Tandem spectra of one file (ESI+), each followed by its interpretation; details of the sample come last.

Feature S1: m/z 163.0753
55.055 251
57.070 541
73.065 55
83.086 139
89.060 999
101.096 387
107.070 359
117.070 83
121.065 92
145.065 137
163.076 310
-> The ion is C10H11O2+. Elutes at 18.0 min.

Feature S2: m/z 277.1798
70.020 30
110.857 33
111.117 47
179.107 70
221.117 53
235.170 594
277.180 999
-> Likely formula C17H24O3 ([M+H]+, ion C17H25O3+). Confidence 0.73. Elutes at 18.0 min.
Chance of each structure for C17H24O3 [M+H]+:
9% (3,6-ditert-butyl-2-formylphenyl) acetate, CC(=O)Oc1c(C(C)(C)C)ccc(C(C)(C)C)c1C=O
4% (2,6-ditert-butyl-4-formylphenyl) acetate, CC(=O)Oc1c(C(C)(C)C)cc(C=O)cc1C(C)(C)C
3% CC(=O)OC=C1C=C(C(C)(C)C)C(=O)C(C(C)(C)C)=C1
84% not listed
Peak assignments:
m/z 111.117 C8H15+ loss of C9H10O3
m/z 179.107 C11H15O2+ loss of C6H10O
m/z 221.117 C13H17O3+ loss of C4H8
m/z 235.170 C15H23O2+ loss of C2H2O
m/z 277.180 C17H25O3+ (precursor)

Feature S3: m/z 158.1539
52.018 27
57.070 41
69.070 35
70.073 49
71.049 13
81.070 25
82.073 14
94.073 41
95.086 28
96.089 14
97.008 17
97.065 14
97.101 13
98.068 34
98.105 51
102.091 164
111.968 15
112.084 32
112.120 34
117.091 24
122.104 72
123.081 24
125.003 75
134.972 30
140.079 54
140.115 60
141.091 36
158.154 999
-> Likely formula C9H19NO ([M+H]+, ion C9H20NO+). Elutes at 18.0 min.

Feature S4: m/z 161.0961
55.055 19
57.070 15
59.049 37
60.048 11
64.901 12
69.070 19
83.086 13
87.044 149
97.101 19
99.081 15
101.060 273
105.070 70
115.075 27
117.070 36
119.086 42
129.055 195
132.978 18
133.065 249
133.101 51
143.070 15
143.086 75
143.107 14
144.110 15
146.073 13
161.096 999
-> The ion is C11H13O+. Elutes at 18.1 min.

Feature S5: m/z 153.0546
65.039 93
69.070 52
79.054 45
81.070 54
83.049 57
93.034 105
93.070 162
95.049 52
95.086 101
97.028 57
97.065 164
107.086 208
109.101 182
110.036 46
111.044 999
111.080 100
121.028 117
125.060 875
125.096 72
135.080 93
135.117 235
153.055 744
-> Likely formula C8H8O3 ([M+H]+, ion C8H9O3+). Confidence 0.75. Elutes at 18.1 min.
Peak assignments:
m/z 65.039 C5H5+ loss of C3H4O3
m/z 69.070 C5H9+ loss of C3O3
m/z 79.054 C6H7+ loss of C2H2O3
m/z 81.070 C6H9+ loss of C2O3
m/z 83.049 C5H7O+ loss of C3H2O2
m/z 93.034 C6H5O+ loss of C2H4O2
m/z 95.049 C6H7O+ loss of C2H2O2
m/z 97.028 C5H5O2+ loss of C3H4O
m/z 97.065 C6H9O+ loss of C2O2
m/z 111.044 C6H7O2+ loss of C2H2O
m/z 121.028 C7H5O2+ loss of CH4O
m/z 125.060 C7H9O2+ loss of CO
m/z 153.055 C8H9O3+ (precursor)

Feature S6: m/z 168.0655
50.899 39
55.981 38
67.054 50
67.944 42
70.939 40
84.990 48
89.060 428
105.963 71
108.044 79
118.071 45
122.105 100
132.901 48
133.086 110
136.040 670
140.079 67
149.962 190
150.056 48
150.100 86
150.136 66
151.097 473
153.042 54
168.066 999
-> Likely formula C8H9NO3 ([M+H]+, ion C8H10NO3+). Elutes at 17.9 min.

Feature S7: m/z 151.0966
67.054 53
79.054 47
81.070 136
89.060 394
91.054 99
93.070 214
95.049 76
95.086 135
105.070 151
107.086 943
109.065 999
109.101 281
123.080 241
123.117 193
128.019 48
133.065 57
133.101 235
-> Likely formula C6H14O4 ([M+H]+, ion C6H15O4+). Some main peaks are unassigned, so the spectrum may be mixed. Elutes at 18.1 min.

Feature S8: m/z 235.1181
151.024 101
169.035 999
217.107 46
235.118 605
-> Tentative composition C10H19O6+. This ion alone may not settle the call. Elutes at 17.9 min.

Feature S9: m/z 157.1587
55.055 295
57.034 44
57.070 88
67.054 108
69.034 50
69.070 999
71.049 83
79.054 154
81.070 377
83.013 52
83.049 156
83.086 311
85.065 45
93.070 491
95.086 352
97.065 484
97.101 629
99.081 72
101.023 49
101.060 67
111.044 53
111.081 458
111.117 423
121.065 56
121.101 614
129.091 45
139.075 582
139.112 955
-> Likely formula C10H20O ([M+H]+, ion C10H21O+). Elutes at 18.1 min.

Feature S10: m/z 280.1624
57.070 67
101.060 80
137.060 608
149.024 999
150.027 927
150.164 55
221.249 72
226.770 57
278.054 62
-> Likely formula C16H22O4 ([M+H]+, ion C16H23O4+). What was isolated is the M+1 isotope of that ion. Confidence 0.93. Elutes at 18.0 min.

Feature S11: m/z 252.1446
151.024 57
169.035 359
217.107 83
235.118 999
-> Tentative composition C10H22NO6+. This ion alone may not settle the call. Confidence 0.86. Elutes at 18.0 min.
Peak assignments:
m/z 151.024 C4H7O6+ loss of C6H15N
m/z 217.107 C10H17O5+ loss of H2O + NH3
m/z 235.118 C10H19O6+ loss of NH3

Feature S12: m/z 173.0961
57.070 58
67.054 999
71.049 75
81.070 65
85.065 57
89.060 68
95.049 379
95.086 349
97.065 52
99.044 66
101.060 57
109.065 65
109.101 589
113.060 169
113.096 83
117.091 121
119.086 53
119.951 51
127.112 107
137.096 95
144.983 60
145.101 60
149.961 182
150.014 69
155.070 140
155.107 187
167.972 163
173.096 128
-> Tentative composition C12H13O+. Elutes at 17.8 min.

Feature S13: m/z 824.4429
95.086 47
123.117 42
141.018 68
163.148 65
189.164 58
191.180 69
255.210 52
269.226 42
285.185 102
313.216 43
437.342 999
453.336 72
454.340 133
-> Tentatively Licorice saponin C2, CC1(C(=O)O)CCC2(C)CCC3(C)C(=C2C1)C=CC1C2(C)CCC(OC4OC(C(=O)O)C(O)C(O)C4OC4OC(C(=O)O)C(O)C(O)C4O)C(C)(C)C2CCC13C or a related isomer (C42H62O15, [M+NH4]+). Confidence 0.50. Elutes at 18.1 min.
Chance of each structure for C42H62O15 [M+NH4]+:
30% Licorice saponin C2, CC1(C(=O)O)CCC2(C)CCC3(C)C(=C2C1)C=CC1C2(C)CCC(OC4OC(C(=O)O)C(O)C(O)C4OC4OC(C(=O)O)C(O)C(O)C4O)C(C)(C)C2CCC13C
4% CC1(CO)CC2=C3C=CC4C5(C)CCC(OC6OC(C(=O)O)C(O)C(O)C6OC6OC(C(=O)O)C(O)C(O)C6O)C(C)(C)C5CCC4(C)C3(C)CCC2(C)CC1=O
4% CC1(C(=O)O)CCC2(C)CCC3(C)C(=C2C1)C=CC1C2(C)CC(OC4OC(C(=O)O)C(O)C(O)C4OC4OC(C(=O)O)C(O)C(O)C4O)CC(C)(C)C2CCC13C
3% Uralsaponin W, CC1(C=O)CCC2(C)CCC3(C)C(=CC(=O)C4C5(C)CCC(OC6OC(C(=O)O)C(O)C(O)C6OC6OC(C(=O)O)C(O)C(O)C6O)C(C)(C)C5CCC43C)C2C1
59% not listed
Peak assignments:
m/z 95.086 C7H11+
m/z 123.117 C9H15+
m/z 141.018 C6H5O4+
m/z 163.148 C12H19+
m/z 189.164 C14H21+
m/z 191.180 C14H23+
m/z 255.210 C19H27+
m/z 269.226 C20H29+
m/z 285.185 C19H25O2+
m/z 313.216 C21H29O2+
m/z 437.342 C30H45O2+
m/z 453.336 C30H45O3+

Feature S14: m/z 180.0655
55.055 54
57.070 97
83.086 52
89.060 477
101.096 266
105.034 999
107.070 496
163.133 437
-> The ion is C9H10NO3+. Elutes at 18.1 min.

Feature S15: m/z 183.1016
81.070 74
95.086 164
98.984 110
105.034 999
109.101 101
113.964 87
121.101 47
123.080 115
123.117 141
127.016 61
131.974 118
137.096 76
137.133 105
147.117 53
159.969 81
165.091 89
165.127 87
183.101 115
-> Likely formula C10H14O3 ([M+H]+, ion C10H15O3+). Confidence 0.82. Elutes at 18.1 min.
Peak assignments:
m/z 81.070 C6H9+ loss of C4H6O3
m/z 95.086 C7H11+ loss of C3H4O3
m/z 105.034 C7H5O+ loss of C3H10O2
m/z 109.101 C8H13+ loss of C2H2O3
m/z 121.101 C9H13+ loss of CH2O3
m/z 123.080 C8H11O+ loss of C2H4O2
m/z 137.096 C9H13O+ loss of CH2O2
m/z 165.091 C10H13O2+ loss of H2O
m/z 183.101 C10H15O3+ (precursor)

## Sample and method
Instrument: Q Exactive HF
Preparation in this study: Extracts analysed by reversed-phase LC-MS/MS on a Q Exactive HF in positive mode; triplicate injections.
Run type: pooled QC
Method: positive mode LC-MS/MS, Q Exactive HF
Title: DOM Interlab-LCMS 2021 - Lab24
Accession: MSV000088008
